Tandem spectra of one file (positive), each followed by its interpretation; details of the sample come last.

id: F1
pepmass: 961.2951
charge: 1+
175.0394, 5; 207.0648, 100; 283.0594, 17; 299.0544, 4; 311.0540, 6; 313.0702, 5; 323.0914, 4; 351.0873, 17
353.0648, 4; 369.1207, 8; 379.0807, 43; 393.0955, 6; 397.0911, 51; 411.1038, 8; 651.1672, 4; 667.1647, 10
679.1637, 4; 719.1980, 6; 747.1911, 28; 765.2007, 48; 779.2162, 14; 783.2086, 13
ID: Best ion formula, uncertain: C45H53O23+. It comes off at 5.1 min.
Fragment ions: 175.0394: C10H7O3+; 207.0648: C11H11O4+; 283.0594: C16H11O5+; 313.0702: C17H13O6+; 351.0873: C20H15O6+; 379.0807: C21H15O7+; 397.0911: C21H17O8+; 667.1647: C33H31O15+; 719.1980: C37H35O15+

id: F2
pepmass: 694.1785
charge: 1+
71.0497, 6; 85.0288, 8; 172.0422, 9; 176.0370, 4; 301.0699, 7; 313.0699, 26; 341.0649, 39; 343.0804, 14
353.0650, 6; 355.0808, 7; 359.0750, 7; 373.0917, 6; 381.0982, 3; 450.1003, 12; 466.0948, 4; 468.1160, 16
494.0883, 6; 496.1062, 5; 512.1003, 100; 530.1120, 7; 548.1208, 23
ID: Ion C31H36NO15S+, likely [M+H]+ of C31H35NO15S; structure open. It comes off at 5.1 min.
Fragment ions: 71.0497: C4H7O+; 85.0288: C4H5O2+; 172.0422: C7H10NO2S+; 176.0370: C6H10NO3S+; 341.0649: C18H13O7+; 353.0650: C19H13O7+; 355.0808: C19H15O7+; 359.0750: C22H15O3S+; 373.0917: C19H17O8+; 450.1003: C24H20NO6S+; 466.0948: C24H20NO7S+; 496.1062: C25H22NO8S+; 512.1003: C25H22NO9S+; 530.1120: C25H24NO10S+; 548.1208: C28H22NO11+

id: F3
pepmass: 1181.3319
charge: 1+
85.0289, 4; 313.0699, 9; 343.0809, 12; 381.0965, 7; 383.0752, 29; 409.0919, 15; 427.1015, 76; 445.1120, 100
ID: Composition C56H61O28+; not identified further. It comes off at 5.2 min.

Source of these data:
Sample origin: Senna alexandrina
MS platform: Orbitrap Fusion
Setting: botanical garden, adult live plants
Material: stem
Data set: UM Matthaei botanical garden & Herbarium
Tags: Plant peptides
Accession: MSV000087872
